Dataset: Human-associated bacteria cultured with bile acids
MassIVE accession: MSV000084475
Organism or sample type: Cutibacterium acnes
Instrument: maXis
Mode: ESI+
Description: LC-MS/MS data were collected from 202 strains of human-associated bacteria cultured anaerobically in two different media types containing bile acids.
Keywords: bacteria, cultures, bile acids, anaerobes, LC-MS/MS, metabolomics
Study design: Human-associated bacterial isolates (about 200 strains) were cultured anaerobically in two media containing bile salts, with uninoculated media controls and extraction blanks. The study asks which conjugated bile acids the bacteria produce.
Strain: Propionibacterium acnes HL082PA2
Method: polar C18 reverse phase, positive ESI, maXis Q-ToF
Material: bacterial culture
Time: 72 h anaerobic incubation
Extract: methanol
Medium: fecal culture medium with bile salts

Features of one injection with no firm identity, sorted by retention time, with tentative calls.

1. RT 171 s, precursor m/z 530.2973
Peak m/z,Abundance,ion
229.1561,100.0,
155.0808,48.6,C7H11N2O2+
127.0882,31.2,
230.1573,24.0,
128.0909,15.4,
156.0853,15.4,
530.2919,12.2,precursor
252.1315,11.1,C12H18N3O3+
189.1219,9.6,C8H17N2O3+
232.1311,9.6,C14H18NO2+
Interpretation: Tentative composition C27H40N5O6+. Estimated probability 0.56.
Chance of each structure for C27H39N5O6 [M+H]+: CCC(C)C(NC(=O)C1CCCN1C(=O)C(Cc1ccccc1)NC(=O)C1CCCN1C(=O)CN)C(=O)O (0.37); CC(C)CC(NC(=O)C1CCCN1C(=O)C(Cc1ccccc1)NC(=O)C1CCCN1C(=O)CN)C(=O)O (0.03); not listed (0.60)

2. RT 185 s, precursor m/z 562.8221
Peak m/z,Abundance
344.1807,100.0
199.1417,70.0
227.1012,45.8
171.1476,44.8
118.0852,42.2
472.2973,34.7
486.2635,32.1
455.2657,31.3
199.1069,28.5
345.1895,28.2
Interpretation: Fragments with one fitting formula: 118.0852 C5H12NO2+. Formula: undetermined. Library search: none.

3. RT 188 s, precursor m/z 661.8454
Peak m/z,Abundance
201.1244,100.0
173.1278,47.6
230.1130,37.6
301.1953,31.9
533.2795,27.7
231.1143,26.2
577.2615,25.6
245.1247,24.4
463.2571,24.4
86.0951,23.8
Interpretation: Fragments with one fitting formula: 86.0951 C5H12N+. Formula: undetermined. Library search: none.

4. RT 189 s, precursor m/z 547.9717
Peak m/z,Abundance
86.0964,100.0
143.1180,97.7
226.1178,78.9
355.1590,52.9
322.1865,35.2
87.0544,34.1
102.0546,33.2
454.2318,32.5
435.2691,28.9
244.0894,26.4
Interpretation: Fragments with one fitting formula: 143.1180 C7H15N2O+, 102.0546 C4H8NO2+, 87.0544 C3H7N2O+, 86.0964 C5H12N+. Formula: undetermined. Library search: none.

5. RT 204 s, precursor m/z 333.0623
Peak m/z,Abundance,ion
333.0628,100.0,precursor
130.0653,26.8,C9H8N+
156.0750,10.1,
159.0889,8.1,C8H12N2Na+
239.0724,5.0,
172.9842,4.8,
313.0904,4.7,
232.0330,4.5,
95.0474,4.4,
274.1795,4.2,
Interpretation: [M+Na]+ of C12H14N4O4S; probably Sulfadimethoxine, COc1cc(NS(=O)(=O)c2ccc(N)cc2)nc(OC)n1 or a near isomer. This ion alone may not settle the call. Estimated probability 0.76.

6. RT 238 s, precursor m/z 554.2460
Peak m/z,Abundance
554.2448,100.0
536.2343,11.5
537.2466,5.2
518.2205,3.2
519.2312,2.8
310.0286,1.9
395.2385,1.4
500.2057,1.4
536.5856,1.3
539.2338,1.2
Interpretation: Neutral losses: H2O to 536.2343, 2 H2O to 518.2205. Formula: undetermined. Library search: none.

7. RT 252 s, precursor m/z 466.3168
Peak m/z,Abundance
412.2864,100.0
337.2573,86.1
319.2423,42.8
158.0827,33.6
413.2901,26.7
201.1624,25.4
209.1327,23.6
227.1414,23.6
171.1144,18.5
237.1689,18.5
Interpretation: Ion formula C26H44NO6+; adduct and structure open.

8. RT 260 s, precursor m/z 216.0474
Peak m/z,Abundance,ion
216.0463,100.0,precursor
201.0235,69.8,C11H7NOS+•
129.0694,27.1,C10H9+ (C2HNOS lost)
125.0206,13.9,
199.1507,11.0,
170.0982,10.8,
173.0279,10.2,C10H7NS+•
128.0594,8.8,
165.0219,8.8,
189.0342,8.8,
Interpretation: Ion C12H10NOS+, likely [M+H]+ of C12H9NOS; structure open. This scan alone may not settle the call. Estimated probability 0.92.

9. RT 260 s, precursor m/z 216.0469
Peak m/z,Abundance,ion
216.0477,100.0,precursor
201.0234,53.6,C11H7NOS+•
198.0374,12.1,C12H8NS+ (H2O lost)
171.0262,11.9,C11H7S+ (CH3NO lost)
188.0542,7.1,
173.0261,6.7,
128.0627,6.4,C10H8+•
145.0673,6.3,
161.0408,5.9,C10H9S+ (C2HNO lost)
158.0707,5.5,C11H10O+•
Interpretation: Ion C12H10NOS+, likely [M+H]+ of C12H9NOS; structure open. This scan alone may not settle the call. Estimated probability 0.75.

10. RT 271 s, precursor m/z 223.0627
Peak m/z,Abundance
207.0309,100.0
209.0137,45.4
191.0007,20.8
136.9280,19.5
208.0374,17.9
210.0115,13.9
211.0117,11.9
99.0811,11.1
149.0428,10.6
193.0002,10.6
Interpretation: Tentative composition C9H19S3+. This scan alone may not settle the call. Some main peaks are unassigned, so the spectrum may be mixed.

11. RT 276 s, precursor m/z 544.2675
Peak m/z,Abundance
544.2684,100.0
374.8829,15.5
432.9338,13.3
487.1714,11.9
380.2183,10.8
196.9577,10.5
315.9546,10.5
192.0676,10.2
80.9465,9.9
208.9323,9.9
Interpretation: Tentative composition C31H39NNaO6+. This scan alone may not settle the call.

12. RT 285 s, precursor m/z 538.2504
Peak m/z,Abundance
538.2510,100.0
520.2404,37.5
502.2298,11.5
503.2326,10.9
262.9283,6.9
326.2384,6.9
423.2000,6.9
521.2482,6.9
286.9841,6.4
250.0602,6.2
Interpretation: Neutral losses: H2O to 520.2404, 2 H2O to 502.2298. Formula: undetermined. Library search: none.

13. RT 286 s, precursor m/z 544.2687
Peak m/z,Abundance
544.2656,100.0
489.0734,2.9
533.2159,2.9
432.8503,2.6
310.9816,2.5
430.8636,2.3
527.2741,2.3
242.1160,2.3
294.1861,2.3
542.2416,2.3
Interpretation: Tentative composition C31H39NNaO6+. This scan alone may not settle the call.

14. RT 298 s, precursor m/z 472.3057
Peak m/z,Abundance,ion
431.2737,100.0,C24H40NaO5+ (C2H3N lost)
472.3035,70.4,precursor
432.2768,35.3,
356.2609,19.4,
355.2588,18.8,C22H36NaO2+
207.1373,13.5,C13H19O2+
90.9792,12.4,C3NaO2+
239.1409,12.0,
341.1615,11.4,
417.2395,11.0,
Interpretation: Tentative composition C26H43NNaO5+. This scan alone may not settle the call. Estimated probability 0.82.
Chance of each structure for C26H43NO5 [M+Na]+: glycodeoxycholic acid, CC(CCC(=O)NCC(=O)O)C1CCC2C3CCC4CC(O)CCC4(C)C3CC(O)C12C (0.20); CC(CCC(=O)O)C1CCC2C3CCC4CC(OC(=O)CN)CCC4(C)C3CC(O)C12C (0.04); not listed (0.76)

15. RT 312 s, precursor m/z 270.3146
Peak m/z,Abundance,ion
270.3156,100.0,precursor
186.2208,96.5,C12H28N+ (C6H12 lost)
85.1024,17.3,
102.1278,14.6,C6H16N+
193.1640,6.1,
187.2243,5.2,
84.0804,4.8,
137.0985,4.4,
217.1025,4.2,
83.0223,4.1,
Interpretation: Ion formula C18H40N+; adduct and structure open. This scan alone may not settle the call. Estimated probability 0.91.

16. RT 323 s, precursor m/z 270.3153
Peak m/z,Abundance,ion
270.3143,100.0,precursor
186.2219,26.8,C12H28N+ (C6H12 lost)
184.2038,3.4,
102.1283,3.0,C6H16N+
187.2230,2.4,
242.1392,1.4,
256.9339,1.2,
213.0157,1.2,
198.1313,1.1,
85.1004,1.0,
Interpretation: Ion formula C18H40N+; adduct and structure open. This scan alone may not settle the call. Estimated probability 0.96.

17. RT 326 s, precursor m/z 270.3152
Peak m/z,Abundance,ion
270.3144,100.0,precursor
186.2212,26.3,C12H28N+ (C6H12 lost)
187.2268,3.5,
102.1282,2.9,C6H16N+
184.2081,1.8,
85.1010,1.4,C6H13+
185.2073,1.1,
114.1293,0.9,
227.0563,0.8,
225.1602,0.8,
Interpretation: Ion formula C18H40N+; adduct and structure open. Class: Organonitrogen compounds. This scan alone may not settle the call. Estimated probability 0.98.

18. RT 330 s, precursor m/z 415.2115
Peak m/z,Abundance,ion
119.0841,100.0,C9H11+
413.2677,21.9,
120.0883,18.8,
117.0685,13.9,C9H9+
190.0288,10.3,
219.1209,9.2,C10H19O5+
81.0682,9.1,
107.0876,9.1,
166.9444,7.0,
218.9493,6.8,
Interpretation: Tentative composition C24H31O6+. Estimated probability 0.86.

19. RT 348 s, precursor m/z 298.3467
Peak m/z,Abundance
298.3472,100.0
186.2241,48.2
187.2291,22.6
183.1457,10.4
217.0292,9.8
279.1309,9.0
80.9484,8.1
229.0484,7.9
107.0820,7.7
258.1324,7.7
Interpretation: Tentative composition C20H44N+.

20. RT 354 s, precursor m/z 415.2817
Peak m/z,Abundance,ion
415.2813,100.0,precursor
357.2772,16.7,
358.2837,6.9,
135.1159,4.6,C10H15+
221.1527,3.2,C14H21O2+
133.1004,3.2,C10H13+
147.1167,2.8,C11H15+
175.1473,2.7,C13H19+
413.2375,2.6,
215.1803,2.2,
Interpretation: [M+Na]+ of C24H40O4; probably Deoxycholic acid, CC(CCC(=O)O)C1CCC2C3CCC4CC(O)CCC4(C)C3CC(O)C12C or a near isomer. Estimated probability 0.86.
Chance of each structure for C24H40O4 [M+Na]+: Deoxycholic acid, CC(CCC(=O)O)C1CCC2C3CCC4CC(O)CCC4(C)C3CC(O)C12C (0.33); CC(CCC(=O)O)C1CCC2C3CCC4CC(O)CCC4(C)C3C(O)CC12C (0.08); CC(CCC(=O)O)C1CC(O)C2C3CCC4CC(O)CCC4(C)C3CCC12C (0.04); Avideoxycholic acid, CC(CCC(=O)O)C1C(O)CC2C3CCC4CC(O)CCC4(C)C3CCC21C (0.04); 1beta,3alpha-Dihydroxy-5beta-cholan-24-oic Acid, CC(CCC(=O)O)C1CCC2C3CCC4CC(O)CC(O)C4(C)C3CCC12C (0.03); not listed (0.48)

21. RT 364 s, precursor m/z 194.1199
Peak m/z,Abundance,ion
107.0479,100.0,C7H7O+ (C4H9NO lost)
135.0446,88.6,C8H7O2+ (C3H9N lost)
194.1203,12.4,
134.0781,11.0,
169.1345,7.1,
165.1190,6.5,
159.9720,6.1,
Interpretation: Tentative composition C11H16NO2+. Estimated probability 0.79.

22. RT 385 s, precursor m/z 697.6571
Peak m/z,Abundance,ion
360.3250,100.0,C24H42NO+
361.3304,32.1,
226.9526,15.9,
158.9653,15.4,
184.0716,12.1,
184.8897,8.9,
347.1830,8.7,
82.9443,8.2,
128.9571,7.5,
305.1271,7.4,
Interpretation: Tentative composition C44H86N2NaO2+. This scan alone may not settle the call. Estimated probability 0.89.

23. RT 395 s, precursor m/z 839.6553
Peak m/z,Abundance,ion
184.0724,100.0,
780.5897,83.7,C43H84NNaO7P+ (C3H9N lost)
656.5915,57.6,
839.6620,34.7,precursor
781.6049,33.7,C44H87NaO7P+ (C2H6N2 lost)
430.9102,28.8,
657.6099,22.9,
837.6712,22.4,
654.6245,22.2,
86.0948,18.8,
Interpretation: Tentative composition C46H93N2NaO7P+. This scan alone may not settle the call. Estimated probability 0.81.

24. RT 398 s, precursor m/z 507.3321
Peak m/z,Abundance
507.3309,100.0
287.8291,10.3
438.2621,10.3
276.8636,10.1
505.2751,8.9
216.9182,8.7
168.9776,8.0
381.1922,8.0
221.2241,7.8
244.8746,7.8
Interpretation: Tentative composition C29H47O7+. This scan alone may not settle the call.

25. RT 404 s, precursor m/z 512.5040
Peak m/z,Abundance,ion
256.2631,100.0,C16H34NO+
283.2628,93.0,C18H35O2+
512.5050,62.1,precursor
257.2668,26.5,
284.2643,20.3,
128.9521,8.5,
377.2435,8.0,
285.2728,7.1,
274.2686,6.8,
311.2907,5.9,
Interpretation: Ion formula C32H66NO3+; adduct and structure open. This scan alone may not settle the call. Estimated probability 0.96.

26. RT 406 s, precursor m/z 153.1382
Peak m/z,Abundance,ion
153.1378,100.0,precursor
96.0800,17.6,C6H10N+ (C3H7N lost)
125.1064,12.8,C7H13N2+ (C2H4 lost)
111.0933,6.4,
112.0992,5.0,
98.0850,4.5,
137.0923,2.8,
136.1201,2.3,
109.0735,2.2,
97.0770,1.9,
Interpretation: Ion formula C9H17N2+; adduct and structure open. Class: Azepanes. This scan alone may not settle the call. Estimated probability 0.97.

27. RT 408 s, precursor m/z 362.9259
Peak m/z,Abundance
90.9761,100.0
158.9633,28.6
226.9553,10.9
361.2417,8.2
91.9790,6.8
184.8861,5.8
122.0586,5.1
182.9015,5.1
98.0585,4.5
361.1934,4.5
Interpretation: Reads as inorganic or metal-containing ion. Estimated probability 0.80.

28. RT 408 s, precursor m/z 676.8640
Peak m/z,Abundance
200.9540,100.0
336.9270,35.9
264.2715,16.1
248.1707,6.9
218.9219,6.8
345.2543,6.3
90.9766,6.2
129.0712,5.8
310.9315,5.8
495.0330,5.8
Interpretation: Reads as inorganic or metal-containing ion. This scan alone may not settle the call. Estimated probability 0.78.

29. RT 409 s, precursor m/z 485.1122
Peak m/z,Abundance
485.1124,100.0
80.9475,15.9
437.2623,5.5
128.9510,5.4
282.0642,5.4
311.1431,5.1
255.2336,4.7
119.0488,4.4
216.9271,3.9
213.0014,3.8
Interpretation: Tentative composition C23H21F3N2NaO3S+. This ion alone may not settle the call.

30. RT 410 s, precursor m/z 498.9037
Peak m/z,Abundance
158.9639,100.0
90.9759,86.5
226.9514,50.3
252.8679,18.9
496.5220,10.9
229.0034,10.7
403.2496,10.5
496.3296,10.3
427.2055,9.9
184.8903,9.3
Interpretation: Reads as inorganic or metal-containing ion. Estimated probability 0.80.

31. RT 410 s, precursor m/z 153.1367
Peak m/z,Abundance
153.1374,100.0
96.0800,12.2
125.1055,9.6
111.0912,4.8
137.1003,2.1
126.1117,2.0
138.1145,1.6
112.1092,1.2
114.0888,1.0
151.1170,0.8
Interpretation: Neutral losses: C2H4 to 125.1055. Fragments with one fitting formula: 111.0912 C6H11N2+, 96.0800 C6H10N+. Formula: undetermined. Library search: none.

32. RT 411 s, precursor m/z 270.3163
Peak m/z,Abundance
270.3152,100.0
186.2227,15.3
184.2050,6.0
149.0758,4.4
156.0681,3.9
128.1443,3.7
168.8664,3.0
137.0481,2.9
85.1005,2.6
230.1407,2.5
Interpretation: Ion formula C18H40N+; adduct and structure open.

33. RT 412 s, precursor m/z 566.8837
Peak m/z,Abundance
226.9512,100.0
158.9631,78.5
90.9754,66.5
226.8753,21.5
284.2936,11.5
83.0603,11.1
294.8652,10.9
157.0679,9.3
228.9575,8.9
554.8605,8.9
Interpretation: Reads as inorganic or metal-containing ion. Estimated probability 0.80.

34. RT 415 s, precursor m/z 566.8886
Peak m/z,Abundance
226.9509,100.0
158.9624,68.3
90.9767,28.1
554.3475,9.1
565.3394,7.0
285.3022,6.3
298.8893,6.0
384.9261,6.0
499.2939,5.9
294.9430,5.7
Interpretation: Reads as inorganic or metal-containing ion. Estimated probability 0.80.
